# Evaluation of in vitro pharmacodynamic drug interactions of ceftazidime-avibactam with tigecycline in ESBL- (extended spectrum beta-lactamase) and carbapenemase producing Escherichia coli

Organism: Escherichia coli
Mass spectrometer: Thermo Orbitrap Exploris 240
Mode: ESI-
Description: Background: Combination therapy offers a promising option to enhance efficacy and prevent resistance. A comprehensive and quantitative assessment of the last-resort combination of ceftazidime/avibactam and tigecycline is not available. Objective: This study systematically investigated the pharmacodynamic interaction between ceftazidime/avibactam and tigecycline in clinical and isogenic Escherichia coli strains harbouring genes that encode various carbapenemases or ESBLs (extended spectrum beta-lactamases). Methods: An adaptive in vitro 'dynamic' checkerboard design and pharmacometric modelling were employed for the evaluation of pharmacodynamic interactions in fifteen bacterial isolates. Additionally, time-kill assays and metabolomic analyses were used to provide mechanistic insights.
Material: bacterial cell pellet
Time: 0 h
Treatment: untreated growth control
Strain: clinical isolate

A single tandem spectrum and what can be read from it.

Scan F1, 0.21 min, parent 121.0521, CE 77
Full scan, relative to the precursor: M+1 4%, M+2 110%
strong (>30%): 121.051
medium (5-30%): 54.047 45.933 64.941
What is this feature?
Composition C5H5N4-; not identified further. Possibly formed in the source.
